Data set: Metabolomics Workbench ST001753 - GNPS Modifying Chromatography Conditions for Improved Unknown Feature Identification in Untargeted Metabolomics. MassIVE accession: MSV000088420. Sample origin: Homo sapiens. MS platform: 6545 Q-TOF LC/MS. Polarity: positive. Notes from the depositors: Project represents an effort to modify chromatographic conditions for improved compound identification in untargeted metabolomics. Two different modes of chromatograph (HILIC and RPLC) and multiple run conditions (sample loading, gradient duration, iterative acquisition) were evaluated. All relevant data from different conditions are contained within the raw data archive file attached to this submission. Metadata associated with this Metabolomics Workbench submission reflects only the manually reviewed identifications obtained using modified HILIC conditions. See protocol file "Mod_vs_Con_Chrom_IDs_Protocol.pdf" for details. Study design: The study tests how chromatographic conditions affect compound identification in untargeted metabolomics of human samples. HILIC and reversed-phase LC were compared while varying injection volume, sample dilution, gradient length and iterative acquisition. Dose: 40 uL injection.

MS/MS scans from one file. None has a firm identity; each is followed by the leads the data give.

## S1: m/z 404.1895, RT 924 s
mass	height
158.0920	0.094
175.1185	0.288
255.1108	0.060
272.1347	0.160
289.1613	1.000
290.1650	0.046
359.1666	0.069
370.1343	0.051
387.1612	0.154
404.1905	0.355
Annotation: Tentatively Asp-Asn-Arg, NC(=O)CC(NC(=O)C(N)CC(=O)O)C(=O)NC(CCCN=C(N)N)C(=O)O or a related isomer (C14H25N7O7, [M+H]+).
Peak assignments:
  404.1905 precursor
  387.1612 C14H23N6O7+
  359.1666 C13H23N6O6+
  289.1613 C10H21N6O4+
  272.1347 C10H18N5O4+
  175.1185 C6H15N4O2+
  158.0920 C6H12N3O2+
Structure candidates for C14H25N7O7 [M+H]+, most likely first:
  Asp-Asn-Arg, NC(=O)CC(NC(=O)C(N)CC(=O)O)C(=O)NC(CCCN=C(N)N)C(=O)O: 51%
  not listed: 49%

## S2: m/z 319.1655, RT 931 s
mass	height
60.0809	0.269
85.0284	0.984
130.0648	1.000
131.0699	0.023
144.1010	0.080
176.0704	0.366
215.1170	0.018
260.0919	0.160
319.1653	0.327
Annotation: Tentatively C[N+](C)(C)CC(CC(=O)[O-])OC(=O)Cc1c[nH]c2ccccc12 (C17H22N2O4, [M+H]+).
Peak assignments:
  319.1653 precursor
  260.0919 C14H14NO4+
  176.0704 C10H10NO2+
  144.1010 C7H14NO2+
  130.0648 C9H8N+
  85.0284 C4H5O2+
  60.0809 C3H10N+
Structure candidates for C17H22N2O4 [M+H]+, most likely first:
  C[N+](C)(C)CC(CC(=O)[O-])OC(=O)Cc1c[nH]c2ccccc12: 63%
  not listed: 37%

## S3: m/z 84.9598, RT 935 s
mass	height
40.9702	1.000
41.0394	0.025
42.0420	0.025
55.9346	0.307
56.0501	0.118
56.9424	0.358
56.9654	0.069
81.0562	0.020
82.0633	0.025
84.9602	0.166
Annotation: Reads as inorganic or metal-containing ion.

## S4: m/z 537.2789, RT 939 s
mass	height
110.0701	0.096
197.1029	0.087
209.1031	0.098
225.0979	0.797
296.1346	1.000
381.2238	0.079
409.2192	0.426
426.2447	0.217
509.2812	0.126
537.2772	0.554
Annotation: C23H37N8O7+; most likely C23H36N8O7 as [M+H]+. No structure assigned.
Peak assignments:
  537.2772 precursor
  509.2812 C22H37N8O6+
  426.2447 C18H32N7O5+
  409.2192 C18H29N6O5+
  381.2238 C17H29N6O4+
  296.1346 C12H18N5O4+
  225.0979 C9H13N4O3+
  209.1031 C9H13N4O2+
  197.1029 C8H13N4O2+

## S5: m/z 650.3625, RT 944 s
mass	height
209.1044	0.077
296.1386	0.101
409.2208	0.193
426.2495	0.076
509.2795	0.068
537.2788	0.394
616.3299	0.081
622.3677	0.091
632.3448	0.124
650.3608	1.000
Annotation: Best ion formula, uncertain: C29H48N9O8+.
Peak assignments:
  650.3608 precursor
  622.3677 C28H48N9O7+
  616.3299 C29H44N8O7+•
  409.2208 C22H33O7+
  296.1386 C17H18N3O2+
  209.1044 C11H15NO3+•

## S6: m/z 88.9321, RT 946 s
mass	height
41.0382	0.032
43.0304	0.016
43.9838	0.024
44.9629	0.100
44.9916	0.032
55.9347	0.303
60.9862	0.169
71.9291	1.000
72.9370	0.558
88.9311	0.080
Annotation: Reads as inorganic or metal-containing ion.

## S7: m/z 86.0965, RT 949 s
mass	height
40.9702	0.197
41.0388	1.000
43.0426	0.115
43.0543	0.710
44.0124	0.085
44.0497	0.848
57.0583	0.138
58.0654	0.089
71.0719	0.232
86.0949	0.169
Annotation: Best ion formula, uncertain: C5H12N+. The call may need more than this one scan.
Peak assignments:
  58.0654 C3H8N+
  44.0497 C2H6N+
  43.0543 C3H7+
  41.0388 C3H5+

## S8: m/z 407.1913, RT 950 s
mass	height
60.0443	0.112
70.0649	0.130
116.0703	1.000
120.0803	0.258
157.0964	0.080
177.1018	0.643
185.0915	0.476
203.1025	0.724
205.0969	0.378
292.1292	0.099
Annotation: By mass alone: 120.0803 C8H10N+, 116.0703 C5H10NO2+, 70.0649 C4H8N+, 60.0443 C2H6NO+. No confident formula. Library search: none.

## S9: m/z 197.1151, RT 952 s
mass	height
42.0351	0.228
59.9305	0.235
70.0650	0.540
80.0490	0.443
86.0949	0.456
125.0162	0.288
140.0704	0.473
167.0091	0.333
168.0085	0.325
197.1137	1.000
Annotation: By mass alone: 140.0704 C7H10NO2+. No confident formula. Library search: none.

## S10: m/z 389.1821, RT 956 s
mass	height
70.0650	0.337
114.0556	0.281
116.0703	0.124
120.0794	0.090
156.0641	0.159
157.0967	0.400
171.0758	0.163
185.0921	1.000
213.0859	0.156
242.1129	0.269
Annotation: Best ion formula, uncertain: C19H25N4O5+.
Peak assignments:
  242.1129 C10H16N3O4+
  213.0859 C9H13N2O4+
  185.0921 C8H13N2O3+
  171.0758 C7H11N2O3+
  157.0967 C7H13N2O2+
  156.0641 C5H8N4O2+•
  116.0703 C5H10NO2+
  114.0556 C5H8NO2+
  70.0650 C4H8N+
Structure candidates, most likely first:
  NCC(=O)NC(Cc1ccccc1)C(=O)NC(CO)C(=O)N1CCCC1C(=O)O as [M+H-H2O]+: 7%
  O=C1NCC(=O)N2CCCC2C(=O)NC(CO)C(=O)NC1Cc1ccccc1 as [M+H]+ (in silico): 5%
  NC(Cc1ccccc1)C(=O)NCC(=O)NC(CO)C(=O)N1CCCC1C(=O)O as [M+H-H2O]+ (in silico): 3%
  not listed: 85%

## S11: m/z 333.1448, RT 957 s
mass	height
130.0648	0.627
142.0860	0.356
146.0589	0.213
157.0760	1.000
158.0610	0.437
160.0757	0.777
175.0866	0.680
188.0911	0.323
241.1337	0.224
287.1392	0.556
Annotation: C17H21N2O5+; most likely C17H20N2O5 as [M+H]+. No structure assigned.
Peak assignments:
  287.1392 C16H19N2O3+
  241.1337 C15H17N2O+
  188.0911 C8H14NO4+
  175.0866 C10H11N2O+
  160.0757 C10H10NO+
  157.0760 C10H9N2+
  146.0589 C9H8NO+
  142.0860 C7H12NO2+
  130.0648 C9H8N+
Structure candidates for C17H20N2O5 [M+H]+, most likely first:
  CC(C)CC1(C(=O)O)NC(C(=O)O)CC12C(=O)Nc1ccccc12 (in silico): 12%
  not listed: 88%

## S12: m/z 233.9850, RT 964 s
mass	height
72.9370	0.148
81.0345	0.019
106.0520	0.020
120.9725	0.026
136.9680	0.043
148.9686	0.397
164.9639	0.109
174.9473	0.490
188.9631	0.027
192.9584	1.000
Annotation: Reads as inorganic or metal-containing ion.

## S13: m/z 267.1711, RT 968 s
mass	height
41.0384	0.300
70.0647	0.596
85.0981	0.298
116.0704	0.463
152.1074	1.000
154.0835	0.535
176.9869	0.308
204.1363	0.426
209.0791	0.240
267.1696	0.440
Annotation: Best ion formula, uncertain: C14H23N2O3+.

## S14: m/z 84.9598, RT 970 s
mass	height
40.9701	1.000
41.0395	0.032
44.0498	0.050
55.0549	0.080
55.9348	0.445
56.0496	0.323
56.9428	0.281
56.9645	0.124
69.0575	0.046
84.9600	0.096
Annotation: Reads as inorganic or metal-containing ion.

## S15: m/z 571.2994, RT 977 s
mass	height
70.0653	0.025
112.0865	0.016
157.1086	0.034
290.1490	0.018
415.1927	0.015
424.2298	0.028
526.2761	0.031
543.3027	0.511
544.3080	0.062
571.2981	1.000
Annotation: Best ion formula, uncertain: C27H39N8O6+.
Peak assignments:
  571.2981 precursor
  543.3027 C26H39N8O5+
  526.2761 C26H36N7O5+
  424.2298 C18H30N7O5+
  157.1086 C6H13N4O+
  70.0653 C4H8N+
Structure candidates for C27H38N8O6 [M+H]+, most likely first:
  N=C(N)NCCCC1NC(=O)C2CCCN2C(=O)CNC(=O)C2CC(O)CN2C(=O)C(Cc2ccccc2)NC1=O (in silico): 5%
  N=C(N)NCCCC1NC(=O)C2CCCN2C(=O)C(Cc2ccc(O)cc2)NC(=O)CNC(=O)C2CCCN2C1=O (in silico): 5%
  not listed: 90%

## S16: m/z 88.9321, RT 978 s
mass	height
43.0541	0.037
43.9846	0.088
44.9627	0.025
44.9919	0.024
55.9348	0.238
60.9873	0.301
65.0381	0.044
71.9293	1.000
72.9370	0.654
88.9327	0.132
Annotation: Reads as inorganic or metal-containing ion.

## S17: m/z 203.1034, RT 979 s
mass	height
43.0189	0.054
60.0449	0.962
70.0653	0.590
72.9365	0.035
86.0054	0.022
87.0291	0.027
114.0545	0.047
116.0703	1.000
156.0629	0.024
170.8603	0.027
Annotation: Likely Ser-Pro, NC(CO)C(=O)N1CCCC1C(=O)O or a close isomer (C8H14N2O4, [M+H]+).
Peak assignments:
  116.0703 C5H10NO2+
  114.0545 C5H8NO2+
  70.0653 C4H8N+
  60.0449 C2H6NO+
Structure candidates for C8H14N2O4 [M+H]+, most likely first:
  Ser-Pro, NC(CO)C(=O)N1CCCC1C(=O)O: 71%
  not listed: 29%

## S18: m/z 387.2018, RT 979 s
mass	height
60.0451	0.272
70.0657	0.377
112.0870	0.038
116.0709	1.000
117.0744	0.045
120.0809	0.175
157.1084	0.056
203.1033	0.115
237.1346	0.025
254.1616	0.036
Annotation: By mass alone: 157.1084 C6H13N4O+, 120.0809 C8H10N+, 116.0709 C5H10NO2+, 70.0657 C4H8N+. No confident formula. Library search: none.

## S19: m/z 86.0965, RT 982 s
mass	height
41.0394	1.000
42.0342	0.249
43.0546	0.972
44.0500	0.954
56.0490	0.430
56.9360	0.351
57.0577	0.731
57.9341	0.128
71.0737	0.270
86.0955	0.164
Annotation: C5H12N+; most likely C5H11N as [M+H]+. No structure assigned.
Peak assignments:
  86.0955 precursor
  56.0490 C3H6N+
  44.0500 C2H6N+
  43.0546 C3H7+
  42.0342 C2H4N+
  41.0394 C3H5+
Structure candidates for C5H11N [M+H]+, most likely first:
  1-propylaziridine, CCCN1CC1: 5%
  3-methylbutan-1-imine, CC(C)CC=N: 5%
  pentan-2-imine, CCCC(C)=N: 4%
  not listed: 86%

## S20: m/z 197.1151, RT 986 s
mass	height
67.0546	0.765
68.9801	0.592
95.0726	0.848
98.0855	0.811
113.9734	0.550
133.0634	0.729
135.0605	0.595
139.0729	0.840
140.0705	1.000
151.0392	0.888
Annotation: By mass alone: 140.0705 C7H10NO2+. No confident formula. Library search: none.

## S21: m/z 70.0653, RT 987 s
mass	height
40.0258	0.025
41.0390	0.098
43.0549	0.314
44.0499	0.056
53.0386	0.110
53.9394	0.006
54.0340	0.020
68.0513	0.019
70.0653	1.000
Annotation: C4H8N+; most likely C4H7N as [M+H]+. No structure assigned.
Peak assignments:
  70.0653 precursor
  54.0340 C3H4N+
  53.0386 C4H5+
  44.0499 C2H6N+
  43.0549 C3H7+
  41.0390 C3H5+

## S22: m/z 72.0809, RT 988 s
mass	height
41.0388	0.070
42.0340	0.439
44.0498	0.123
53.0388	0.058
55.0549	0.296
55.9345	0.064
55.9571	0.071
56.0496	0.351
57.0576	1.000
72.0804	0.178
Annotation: C4H10N+; most likely C4H9N as [M+H]+. No structure assigned.
Peak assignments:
  72.0804 precursor
  56.0496 C3H6N+
  55.0549 C4H7+
  44.0498 C2H6N+
  42.0340 C2H4N+
  41.0388 C3H5+

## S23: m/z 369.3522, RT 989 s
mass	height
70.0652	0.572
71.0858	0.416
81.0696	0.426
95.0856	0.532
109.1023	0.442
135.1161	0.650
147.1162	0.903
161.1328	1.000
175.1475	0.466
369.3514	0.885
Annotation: By mass alone: 161.1328 C12H17+, 147.1162 C11H15+, 135.1161 C10H15+, 95.0856 C7H11+, 81.0696 C6H9+, 71.0858 C5H11+, 70.0652 C4H8N+. No confident formula. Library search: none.

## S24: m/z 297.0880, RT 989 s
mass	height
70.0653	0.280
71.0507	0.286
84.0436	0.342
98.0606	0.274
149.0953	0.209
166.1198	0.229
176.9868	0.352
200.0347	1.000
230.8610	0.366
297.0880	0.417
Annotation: By mass alone: 98.0606 C5H8NO+, 84.0436 C4H6NO+, 70.0653 C4H8N+. No confident formula. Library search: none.

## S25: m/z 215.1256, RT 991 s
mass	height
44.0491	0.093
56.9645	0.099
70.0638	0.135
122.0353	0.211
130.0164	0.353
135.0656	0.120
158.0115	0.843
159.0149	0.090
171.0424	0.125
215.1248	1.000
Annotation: By mass alone: 44.0491 C2H6N+. No confident formula. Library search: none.

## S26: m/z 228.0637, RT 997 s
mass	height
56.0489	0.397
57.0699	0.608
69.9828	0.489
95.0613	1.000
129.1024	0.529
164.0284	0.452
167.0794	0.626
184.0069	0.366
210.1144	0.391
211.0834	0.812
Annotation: Composition C11H11NNaO3+; not identified further. This ion alone may not settle the call. Some main peaks are unassigned, so the spectrum may be mixed.

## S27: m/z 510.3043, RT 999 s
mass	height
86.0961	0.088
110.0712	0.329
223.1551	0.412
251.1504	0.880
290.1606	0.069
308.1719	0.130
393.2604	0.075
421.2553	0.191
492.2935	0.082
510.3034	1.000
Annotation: Tentatively CC(C)CC(NC(=O)CNC(=O)C(CC(C)C)NC(=O)C(N)Cc1cnc[nH]1)C(=O)NC(C)C(=O)O or a related isomer (C23H39N7O6, [M+H]+).
Peak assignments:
  510.3034 precursor
  492.2935 C23H38N7O5+
  421.2553 C20H33N6O4+
  393.2604 C19H33N6O3+
  308.1719 C14H22N5O3+
  251.1504 C12H19N4O2+
  223.1551 C11H19N4O+
  110.0712 C5H8N3+
  86.0961 C5H12N+
Structure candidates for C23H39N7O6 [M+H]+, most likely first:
  CC(C)CC(NC(=O)CNC(=O)C(CC(C)C)NC(=O)C(N)Cc1cnc[nH]1)C(=O)NC(C)C(=O)O: 32%
  CCC(C)C(NC(=O)C(N)Cc1cnc[nH]1)C(=O)NCC(=O)NC(CC(C)C)C(=O)NC(C)C(=O)O (in silico): 3%
  not listed: 65%

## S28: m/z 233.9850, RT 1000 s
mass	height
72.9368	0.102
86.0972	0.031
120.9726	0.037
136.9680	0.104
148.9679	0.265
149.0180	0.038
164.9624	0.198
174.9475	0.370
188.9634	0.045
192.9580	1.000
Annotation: Reads as inorganic or metal-containing ion.

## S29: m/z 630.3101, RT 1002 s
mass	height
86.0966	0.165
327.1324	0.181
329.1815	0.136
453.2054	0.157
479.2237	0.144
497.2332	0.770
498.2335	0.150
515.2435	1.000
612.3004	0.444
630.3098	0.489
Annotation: Best ion formula, uncertain: C26H44N7O11+. The call may need more than this one scan.
Peak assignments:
  630.3098 precursor
  612.3004 C26H42N7O10+
  515.2435 C21H35N6O9+
  497.2332 C21H33N6O8+
  86.0966 C5H12N+

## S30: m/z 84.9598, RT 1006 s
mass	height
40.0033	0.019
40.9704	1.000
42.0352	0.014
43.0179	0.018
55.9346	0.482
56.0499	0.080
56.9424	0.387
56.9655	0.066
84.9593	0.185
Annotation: Reads as inorganic or metal-containing ion.

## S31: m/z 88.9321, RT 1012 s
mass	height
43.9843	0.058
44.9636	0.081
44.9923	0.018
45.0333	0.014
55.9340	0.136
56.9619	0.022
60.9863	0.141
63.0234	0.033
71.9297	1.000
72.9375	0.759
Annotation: Reads as inorganic or metal-containing ion.

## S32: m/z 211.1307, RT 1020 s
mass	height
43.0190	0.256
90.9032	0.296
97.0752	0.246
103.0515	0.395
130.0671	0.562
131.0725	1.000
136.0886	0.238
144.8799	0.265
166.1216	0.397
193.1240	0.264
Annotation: No confident formula. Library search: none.

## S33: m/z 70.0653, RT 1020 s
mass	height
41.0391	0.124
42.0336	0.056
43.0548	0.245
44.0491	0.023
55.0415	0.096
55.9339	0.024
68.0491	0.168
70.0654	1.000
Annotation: C4H8N+; most likely C4H7N as [M+H]+. No structure assigned.
Peak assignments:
  70.0654 precursor
  44.0491 C2H6N+
  43.0548 C3H7+
  42.0336 C2H4N+
  41.0391 C3H5+

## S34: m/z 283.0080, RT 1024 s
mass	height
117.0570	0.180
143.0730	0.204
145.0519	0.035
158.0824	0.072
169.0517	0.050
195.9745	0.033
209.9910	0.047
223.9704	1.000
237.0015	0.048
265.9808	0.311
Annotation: Tentatively 5-Bromo-tryptophan, NC(Cc1c[nH]c2ccc(Br)cc12)C(=O)O or a related isomer (C11H11BrN2O2, [M+H]+).
Peak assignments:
  265.9808 C11H9BrNO2+
  237.0015 C10H10BrN2+
  223.9704 C9H7BrNO+
  209.9910 C9H9BrN+
  143.0730 C10H9N+•
  117.0570 C8H7N+•
Structure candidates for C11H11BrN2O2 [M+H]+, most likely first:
  5-Bromo-tryptophan, NC(Cc1c[nH]c2ccc(Br)cc12)C(=O)O: 22%
  2-amino-3-(6-bromo-1H-indol-3-yl)propanoic acid, NC(Cc1c[nH]c2cc(Br)ccc12)C(=O)O: 18%
  not listed: 60%
